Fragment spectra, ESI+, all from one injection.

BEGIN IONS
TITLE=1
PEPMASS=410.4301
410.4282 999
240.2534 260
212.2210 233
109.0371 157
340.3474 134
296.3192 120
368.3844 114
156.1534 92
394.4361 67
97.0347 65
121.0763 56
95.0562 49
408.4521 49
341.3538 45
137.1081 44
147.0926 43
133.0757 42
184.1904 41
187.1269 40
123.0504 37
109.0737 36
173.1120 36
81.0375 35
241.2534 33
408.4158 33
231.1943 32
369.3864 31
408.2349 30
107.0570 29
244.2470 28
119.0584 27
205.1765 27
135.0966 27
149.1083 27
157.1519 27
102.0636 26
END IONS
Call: Fragments with one fitting formula: 121.0763 C7H9N2+. Observed at 482 s.

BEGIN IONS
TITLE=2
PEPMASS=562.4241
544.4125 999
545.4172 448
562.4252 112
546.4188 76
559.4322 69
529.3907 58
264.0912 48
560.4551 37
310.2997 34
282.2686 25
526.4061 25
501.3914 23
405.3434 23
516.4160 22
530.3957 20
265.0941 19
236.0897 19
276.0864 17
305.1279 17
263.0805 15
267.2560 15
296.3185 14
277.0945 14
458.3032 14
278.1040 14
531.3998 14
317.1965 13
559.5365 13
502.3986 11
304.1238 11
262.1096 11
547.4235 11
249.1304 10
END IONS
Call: Mass differences fit H2O to 544.4125. Tentative formulas, best first: C32H56N3O5+ 0.17. Observed at 448 s.

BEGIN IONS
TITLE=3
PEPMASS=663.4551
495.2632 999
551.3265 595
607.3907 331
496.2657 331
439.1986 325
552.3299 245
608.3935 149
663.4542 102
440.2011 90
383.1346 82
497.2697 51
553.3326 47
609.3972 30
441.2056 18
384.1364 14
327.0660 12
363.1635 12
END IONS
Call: Ion formula C42H64O4P+; adduct and structure open. A better scan would help confirm this. Observed at 501 s.

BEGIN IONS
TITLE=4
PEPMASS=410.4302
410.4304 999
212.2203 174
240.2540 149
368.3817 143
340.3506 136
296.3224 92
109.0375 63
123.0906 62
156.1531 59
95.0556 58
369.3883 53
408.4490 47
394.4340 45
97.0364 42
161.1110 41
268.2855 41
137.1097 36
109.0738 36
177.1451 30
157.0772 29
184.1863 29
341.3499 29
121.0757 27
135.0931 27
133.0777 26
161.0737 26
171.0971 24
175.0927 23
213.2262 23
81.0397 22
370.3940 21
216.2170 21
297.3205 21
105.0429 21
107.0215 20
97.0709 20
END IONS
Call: Mass differences fit C3H6 to 368.3817. Fragments with one fitting formula: 121.0757 C7H9N2+. Observed at 479 s.

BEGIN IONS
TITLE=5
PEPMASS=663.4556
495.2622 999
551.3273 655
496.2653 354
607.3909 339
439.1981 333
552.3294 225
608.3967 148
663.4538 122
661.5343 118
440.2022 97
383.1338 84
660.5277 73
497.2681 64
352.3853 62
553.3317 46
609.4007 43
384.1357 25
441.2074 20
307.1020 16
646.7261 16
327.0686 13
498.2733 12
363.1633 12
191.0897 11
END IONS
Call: Ion formula C42H64O4P+; adduct and structure open. A better scan would help confirm this. Observed at 497 s.

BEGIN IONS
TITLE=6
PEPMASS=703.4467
551.3278 999 C34H48O4P+
495.2630 917 C28H41NaO4P+
607.3919 866 C38H56O4P+
663.4542 610 C42H64O4P+
439.1992 183
552.3325 86
701.4125 83
608.3933 50
664.4607 29
496.2620 28
440.2034 17
383.1312 17
607.2969 15
701.5539 14
701.5060 12
165.0664 12
END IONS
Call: Ion formula probably C42H65NaO5P+. Observed at 505 s.

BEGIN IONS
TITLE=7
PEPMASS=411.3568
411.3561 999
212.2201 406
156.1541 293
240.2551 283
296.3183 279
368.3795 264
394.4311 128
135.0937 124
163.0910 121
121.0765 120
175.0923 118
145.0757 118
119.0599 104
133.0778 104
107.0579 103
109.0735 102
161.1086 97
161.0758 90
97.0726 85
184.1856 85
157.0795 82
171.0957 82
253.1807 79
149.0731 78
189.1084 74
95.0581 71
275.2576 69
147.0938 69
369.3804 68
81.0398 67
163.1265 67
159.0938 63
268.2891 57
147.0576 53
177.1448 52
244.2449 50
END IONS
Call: Fragments with one fitting formula: 121.0765 C7H9N2+, 119.0599 C7H7N2+. Observed at 469 s.

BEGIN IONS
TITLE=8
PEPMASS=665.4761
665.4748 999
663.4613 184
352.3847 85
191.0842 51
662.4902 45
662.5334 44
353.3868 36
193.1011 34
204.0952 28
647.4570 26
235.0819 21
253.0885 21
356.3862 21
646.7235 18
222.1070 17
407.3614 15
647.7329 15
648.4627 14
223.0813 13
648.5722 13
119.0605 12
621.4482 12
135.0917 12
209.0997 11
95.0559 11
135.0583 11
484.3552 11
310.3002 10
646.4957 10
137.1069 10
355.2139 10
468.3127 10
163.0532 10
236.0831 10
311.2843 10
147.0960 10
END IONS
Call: Fragments with one fitting formula: 137.1069 C8H13N2+, 135.0917 C8H11N2+, 119.0605 C7H7N2+. Observed at 451 s.

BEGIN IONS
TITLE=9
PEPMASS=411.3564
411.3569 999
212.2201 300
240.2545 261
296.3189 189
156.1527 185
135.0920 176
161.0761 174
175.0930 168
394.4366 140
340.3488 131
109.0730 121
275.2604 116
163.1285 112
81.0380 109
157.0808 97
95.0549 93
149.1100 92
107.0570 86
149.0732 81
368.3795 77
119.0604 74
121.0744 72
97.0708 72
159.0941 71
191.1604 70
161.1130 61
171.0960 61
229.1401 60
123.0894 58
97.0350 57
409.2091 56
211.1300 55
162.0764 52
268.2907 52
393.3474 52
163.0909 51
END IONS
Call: Fragments with one fitting formula: 162.0764 C6H12NO4+, 135.0920 C8H11N2+, 119.0604 C7H7N2+. Observed at 472 s.

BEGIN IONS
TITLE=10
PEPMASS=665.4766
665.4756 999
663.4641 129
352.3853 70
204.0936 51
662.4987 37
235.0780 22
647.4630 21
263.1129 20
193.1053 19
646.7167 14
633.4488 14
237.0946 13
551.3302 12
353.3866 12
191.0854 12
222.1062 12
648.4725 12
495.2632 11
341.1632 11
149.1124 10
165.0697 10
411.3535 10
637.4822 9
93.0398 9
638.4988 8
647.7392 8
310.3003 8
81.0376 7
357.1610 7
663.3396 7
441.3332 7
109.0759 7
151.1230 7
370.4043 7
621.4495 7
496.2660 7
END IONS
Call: Mass differences fit CH4O to 633.4488. Fragments with one fitting formula: 151.1230 C9H15N2+, 109.0759 C6H9N2+. Observed at 447 s.

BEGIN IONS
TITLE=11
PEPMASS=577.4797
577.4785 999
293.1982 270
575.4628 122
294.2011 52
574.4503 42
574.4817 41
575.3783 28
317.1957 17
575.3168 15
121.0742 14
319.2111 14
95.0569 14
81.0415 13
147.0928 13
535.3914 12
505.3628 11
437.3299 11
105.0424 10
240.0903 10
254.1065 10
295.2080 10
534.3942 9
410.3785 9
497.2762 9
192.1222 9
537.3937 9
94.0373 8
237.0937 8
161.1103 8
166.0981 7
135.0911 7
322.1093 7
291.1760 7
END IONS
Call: Tentative formulas, best first: C31H65N2O7+ 0.11. Observed at 450 s.

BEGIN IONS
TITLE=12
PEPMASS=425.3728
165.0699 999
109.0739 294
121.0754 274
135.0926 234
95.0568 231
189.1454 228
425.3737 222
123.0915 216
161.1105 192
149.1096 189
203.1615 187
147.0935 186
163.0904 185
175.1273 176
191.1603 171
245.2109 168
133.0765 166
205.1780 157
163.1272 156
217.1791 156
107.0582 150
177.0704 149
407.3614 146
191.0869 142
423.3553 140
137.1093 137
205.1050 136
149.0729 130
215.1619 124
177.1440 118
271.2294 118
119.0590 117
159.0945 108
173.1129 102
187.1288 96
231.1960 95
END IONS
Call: Mass differences fit H2O to 407.3614. Fragments with one fitting formula: 123.0915 C7H11N2+. Observed at 444 s.

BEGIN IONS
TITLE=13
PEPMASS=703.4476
551.3266 999 C32H49NaO4P+
607.3902 896
495.2630 805 C28H41NaO4P+
663.4539 543 C42H64O4P+
439.1991 146
701.4131 107
496.2683 97
552.3298 61
608.4014 58
664.4623 27
363.1635 19
700.5805 17
383.1318 15
701.5372 13
END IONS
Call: Ion formula probably C42H65NaO5P+. Observed at 506 s.

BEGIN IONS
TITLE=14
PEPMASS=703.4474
551.3268 999
607.3900 834
495.2646 831
663.4545 621 C42H64O4P+
439.1992 175
701.4111 89
496.2698 89
552.3333 41
700.5791 25
608.3960 18
383.1411 16
701.6351 12
685.4323 11
396.3723 10
701.4901 10
END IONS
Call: Ion formula probably C42H65NaO5P+. Observed at 509 s.

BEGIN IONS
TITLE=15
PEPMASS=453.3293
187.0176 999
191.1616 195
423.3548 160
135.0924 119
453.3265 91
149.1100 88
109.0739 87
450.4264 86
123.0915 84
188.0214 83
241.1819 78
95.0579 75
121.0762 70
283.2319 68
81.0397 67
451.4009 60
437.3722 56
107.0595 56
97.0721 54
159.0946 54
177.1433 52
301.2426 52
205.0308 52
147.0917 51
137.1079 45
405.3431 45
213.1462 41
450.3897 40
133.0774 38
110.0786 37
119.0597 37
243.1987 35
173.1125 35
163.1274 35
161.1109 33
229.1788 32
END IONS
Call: Fragments with one fitting formula: 147.0917 C9H11N2+, 123.0915 C7H11N2+, 121.0762 C7H9N2+. Observed at 451 s.

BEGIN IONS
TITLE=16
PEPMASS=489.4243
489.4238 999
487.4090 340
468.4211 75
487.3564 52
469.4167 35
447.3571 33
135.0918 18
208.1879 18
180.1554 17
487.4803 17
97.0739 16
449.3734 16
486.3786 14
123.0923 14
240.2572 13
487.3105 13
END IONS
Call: Mass differences fit HF to 469.4167. Fragments with one fitting formula: 135.0918 C8H11N2+. Observed at 459 s.

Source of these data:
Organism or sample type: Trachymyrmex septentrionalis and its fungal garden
Instrument: impact HD
Study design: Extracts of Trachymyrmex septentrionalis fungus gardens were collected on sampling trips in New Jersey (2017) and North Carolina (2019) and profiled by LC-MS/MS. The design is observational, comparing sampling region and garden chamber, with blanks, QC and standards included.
Chamber: bottom
Material: fungus garden
Extract: dichloromethane:methanol 2:1
Latitude and longitude as deposited: 34.92 N, 79.35 W
Project: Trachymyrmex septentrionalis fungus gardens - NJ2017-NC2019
